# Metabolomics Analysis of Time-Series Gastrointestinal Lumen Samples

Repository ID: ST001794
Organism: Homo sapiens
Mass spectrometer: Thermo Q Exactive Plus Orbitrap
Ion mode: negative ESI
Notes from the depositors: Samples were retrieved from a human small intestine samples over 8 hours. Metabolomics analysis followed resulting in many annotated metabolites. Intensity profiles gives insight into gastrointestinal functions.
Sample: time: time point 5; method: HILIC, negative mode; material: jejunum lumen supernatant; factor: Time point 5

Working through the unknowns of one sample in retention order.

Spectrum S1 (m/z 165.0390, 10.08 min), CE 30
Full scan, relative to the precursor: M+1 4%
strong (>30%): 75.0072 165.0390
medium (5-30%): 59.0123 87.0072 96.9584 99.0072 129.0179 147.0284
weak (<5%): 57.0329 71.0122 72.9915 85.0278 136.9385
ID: Likely Xylonic acid, O=C(O)C(O)C(O)C(O)CO (C5H10O6, [M-H]-). Likely class: Organooxygen compounds.
Peak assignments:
- 165.0390 = C5H9O6- precursor
- 147.0284 = C5H7O5- (H2O lost)
- 129.0179 = C5H5O4- (2 H2O lost)
- 99.0072 = C4H3O3- (CH6O3 lost)
- 87.0072 = C3H3O3- (C2H6O3 lost)
- 75.0072 = C2H3O3- (C3H6O3 lost)
- 72.9915 = C2HO3- (C3H8O3 lost)
- 59.0123 = C2H3O2- acetate or sugar cross-ring ion
- 57.0329 = C3H5O-
Candidates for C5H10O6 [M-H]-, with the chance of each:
- Xylonic acid, O=C(O)C(O)C(O)C(O)CO, p=0.78
- not listed, p=0.22

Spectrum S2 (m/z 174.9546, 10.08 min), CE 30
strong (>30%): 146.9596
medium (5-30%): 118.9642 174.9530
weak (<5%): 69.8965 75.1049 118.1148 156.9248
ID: Likely inorganic or metal-containing ion. A better scan would help confirm this.

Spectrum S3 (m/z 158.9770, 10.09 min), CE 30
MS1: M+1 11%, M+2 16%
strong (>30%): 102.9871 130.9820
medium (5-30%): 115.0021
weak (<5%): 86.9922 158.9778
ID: Probably not a sample metabolite as such: magnesium adduct ion, MgC3H3O6-.

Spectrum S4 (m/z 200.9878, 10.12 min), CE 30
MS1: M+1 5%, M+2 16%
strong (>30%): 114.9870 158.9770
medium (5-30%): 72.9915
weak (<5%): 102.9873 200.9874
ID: Losses from the precursor: C2H2O to 158.9770, C3H2O3 to 114.9870.

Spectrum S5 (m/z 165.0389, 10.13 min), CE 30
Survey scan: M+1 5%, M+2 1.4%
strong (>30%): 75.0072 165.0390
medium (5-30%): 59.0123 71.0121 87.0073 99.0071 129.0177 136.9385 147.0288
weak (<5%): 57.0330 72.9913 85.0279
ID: Likely Xylonic acid, O=C(O)C(O)C(O)C(O)CO (C5H10O6, [M-H]-). Likely class: Organooxygen compounds.
Peak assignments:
- 165.0390 = C5H9O6- precursor
- 147.0288 = C5H7O5- (H2O lost)
- 129.0177 = C5H5O4- (2 H2O lost)
- 99.0071 = C4H3O3- (CH6O3 lost)
- 87.0073 = C3H3O3- (C2H6O3 lost)
- 85.0279 = C4H5O2- (CH4O4 lost)
- 75.0072 = C2H3O3- (C3H6O3 lost)
- 72.9913 = C2HO3- (C3H8O3 lost)
- 71.0121 = C3H3O2- (C2H6O4 lost)
- 59.0123 = C2H3O2- acetate or sugar cross-ring ion
Candidates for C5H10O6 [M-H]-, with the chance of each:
- Xylonic acid, O=C(O)C(O)C(O)C(O)CO, p=0.78
- not listed, p=0.22

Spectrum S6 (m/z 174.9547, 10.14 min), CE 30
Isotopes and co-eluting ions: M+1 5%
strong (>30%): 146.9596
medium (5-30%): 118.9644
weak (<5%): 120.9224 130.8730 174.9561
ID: Probably not a sample metabolite as such: calcium adduct ion, CaC3H3O6-.

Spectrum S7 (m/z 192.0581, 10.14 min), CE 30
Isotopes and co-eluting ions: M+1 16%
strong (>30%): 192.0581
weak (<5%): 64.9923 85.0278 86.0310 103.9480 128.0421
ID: Ion formula C7H11O6-; adduct and structure open. The selected precursor is its M+1 isotope peak.

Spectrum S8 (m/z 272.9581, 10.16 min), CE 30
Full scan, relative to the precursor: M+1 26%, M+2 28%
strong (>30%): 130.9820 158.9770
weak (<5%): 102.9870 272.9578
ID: Likely inorganic or metal-containing ion.

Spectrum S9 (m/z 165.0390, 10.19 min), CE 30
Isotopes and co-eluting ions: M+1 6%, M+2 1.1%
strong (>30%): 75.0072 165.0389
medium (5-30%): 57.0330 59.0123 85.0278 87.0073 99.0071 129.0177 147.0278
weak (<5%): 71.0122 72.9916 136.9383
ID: Likely Xylonic acid, O=C(O)C(O)C(O)C(O)CO (C5H10O6, [M-H]-). Likely class: Organooxygen compounds.
Peak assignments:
- 165.0389 = C5H9O6- precursor
- 147.0278 = C5H7O5- (H2O lost)
- 129.0177 = C5H5O4- (2 H2O lost)
- 99.0071 = C4H3O3- (CH6O3 lost)
- 87.0073 = C3H3O3- (C2H6O3 lost)
- 85.0278 = C4H5O2- (CH4O4 lost)
- 75.0072 = C2H3O3- (C3H6O3 lost)
- 72.9916 = C2HO3- (C3H8O3 lost)
- 59.0123 = C2H3O2- acetate or sugar cross-ring ion
- 57.0330 = C3H5O-
Candidates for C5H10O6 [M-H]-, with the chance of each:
- Xylonic acid, O=C(O)C(O)C(O)C(O)CO, p=0.78
- not listed, p=0.22

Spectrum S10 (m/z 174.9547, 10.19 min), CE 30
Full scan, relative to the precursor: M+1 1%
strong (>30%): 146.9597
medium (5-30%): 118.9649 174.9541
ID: Likely inorganic or metal-containing ion. A better scan would help confirm this.

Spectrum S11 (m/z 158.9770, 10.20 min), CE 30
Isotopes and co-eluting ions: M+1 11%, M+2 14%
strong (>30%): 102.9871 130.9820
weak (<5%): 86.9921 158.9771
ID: Probably not a sample metabolite as such: magnesium adduct ion, MgC3H3O6-.

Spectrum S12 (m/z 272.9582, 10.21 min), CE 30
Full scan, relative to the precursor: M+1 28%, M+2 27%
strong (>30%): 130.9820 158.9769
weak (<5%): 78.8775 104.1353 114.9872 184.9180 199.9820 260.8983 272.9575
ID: Likely inorganic or metal-containing ion.

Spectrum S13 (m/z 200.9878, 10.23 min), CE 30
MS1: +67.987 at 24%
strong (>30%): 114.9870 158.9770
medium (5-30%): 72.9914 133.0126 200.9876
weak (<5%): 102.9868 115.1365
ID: Losses from the precursor: C2H2O to 158.9770, C3H2O3 to 114.9870.

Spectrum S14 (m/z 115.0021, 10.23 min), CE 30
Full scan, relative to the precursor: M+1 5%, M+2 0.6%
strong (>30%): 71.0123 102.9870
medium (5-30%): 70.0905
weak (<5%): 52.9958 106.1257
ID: Tentative composition C4H3O4-. Much of the strong signal is not assigned to this ion.

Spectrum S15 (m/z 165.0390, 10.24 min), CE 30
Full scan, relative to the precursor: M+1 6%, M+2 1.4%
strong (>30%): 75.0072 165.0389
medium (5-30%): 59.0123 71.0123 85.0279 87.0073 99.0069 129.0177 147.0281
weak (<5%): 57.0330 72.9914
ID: Likely Xylonic acid, O=C(O)C(O)C(O)C(O)CO (C5H10O6, [M-H]-). Likely class: Organooxygen compounds.
Peak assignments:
- 165.0389 = C5H9O6- precursor
- 147.0281 = C5H7O5- (H2O lost)
- 129.0177 = C5H5O4- (2 H2O lost)
- 99.0069 = C4H3O3- (CH6O3 lost)
- 87.0073 = C3H3O3- (C2H6O3 lost)
- 85.0279 = C4H5O2- (CH4O4 lost)
- 75.0072 = C2H3O3- (C3H6O3 lost)
- 72.9914 = C2HO3- (C3H8O3 lost)
- 71.0123 = C3H3O2- (C2H6O4 lost)
- 59.0123 = C2H3O2- acetate or sugar cross-ring ion
- 57.0330 = C3H5O-
Candidates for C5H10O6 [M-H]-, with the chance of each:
- Xylonic acid, O=C(O)C(O)C(O)C(O)CO, p=0.78
- not listed, p=0.22

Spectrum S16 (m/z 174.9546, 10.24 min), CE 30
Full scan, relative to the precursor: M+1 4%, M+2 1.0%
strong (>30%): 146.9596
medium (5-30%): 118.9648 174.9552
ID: Probably not a sample metabolite as such: calcium adduct ion, CaC3H3O6-.

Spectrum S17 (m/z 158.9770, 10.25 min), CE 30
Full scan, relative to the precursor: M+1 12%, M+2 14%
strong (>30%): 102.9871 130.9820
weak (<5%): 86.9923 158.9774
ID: Probably not a sample metabolite as such: magnesium adduct ion, MgC3H3O6-.

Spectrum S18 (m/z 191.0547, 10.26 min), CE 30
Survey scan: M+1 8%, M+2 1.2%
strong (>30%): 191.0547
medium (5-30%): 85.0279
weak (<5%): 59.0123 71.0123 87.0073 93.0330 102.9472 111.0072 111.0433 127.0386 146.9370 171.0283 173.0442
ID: Likely Quinic acid, O=C(O)C1(O)CC(O)C(O)C(O)C1 (C7H12O6, [M-H]-). Likely class: Organooxygen compounds.
Peak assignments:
- 191.0547 = C7H11O6- precursor
- 173.0442 = C7H9O5- (H2O lost)
- 127.0386 = C6H7O3- (CH2O2 + H2O lost)
- 111.0433 = C6H7O2- (CH4O4 lost)
- 111.0072 = C5H3O3- (C2H8O3 lost)
- 93.0330 = C6H5O- (CH6O5 lost)
- 87.0073 = C3H3O3-
- 85.0279 = C4H5O2-
- 71.0123 = C3H3O2-
- 59.0123 = C2H3O2- acetate or sugar cross-ring ion
Candidates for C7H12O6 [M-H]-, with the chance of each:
- Quinic acid, O=C(O)C1(O)CC(O)C(O)C(O)C1, p=0.87
- not listed, p=0.13

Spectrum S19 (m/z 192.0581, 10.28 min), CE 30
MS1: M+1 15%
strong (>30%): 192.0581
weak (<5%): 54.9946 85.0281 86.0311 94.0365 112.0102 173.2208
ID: Ion formula C7H11O6-; adduct and structure open. The selected precursor is its M+1 isotope peak.

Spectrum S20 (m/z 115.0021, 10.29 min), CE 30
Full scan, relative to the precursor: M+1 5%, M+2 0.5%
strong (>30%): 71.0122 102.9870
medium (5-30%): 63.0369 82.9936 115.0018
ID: C4H3O4-; most likely C4H4O4 as [M-H]-. No structure assigned.
Peak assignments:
- 115.0018 = C4H3O4- precursor
- 71.0122 = C3H3O2- (CO2 lost)
Candidates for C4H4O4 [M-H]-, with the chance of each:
- Fumaric acid, O=C(O)C=CC(=O)O, p=0.41
- 2-methyl-3-oxooxirane-2-carboxylic acid, CC1(C(=O)O)OC1=O, p=0.03
- not listed, p=0.56

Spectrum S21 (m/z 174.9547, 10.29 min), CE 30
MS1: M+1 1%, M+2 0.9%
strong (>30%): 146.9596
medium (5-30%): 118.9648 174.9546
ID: Probably not a sample metabolite as such: calcium adduct ion, CaC3H3O6-. A better scan would help confirm this.

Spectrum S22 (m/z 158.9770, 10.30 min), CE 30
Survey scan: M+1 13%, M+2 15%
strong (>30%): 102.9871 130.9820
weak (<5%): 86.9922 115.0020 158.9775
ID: Probably not a sample metabolite as such: magnesium adduct ion, MgC3H3O6-.
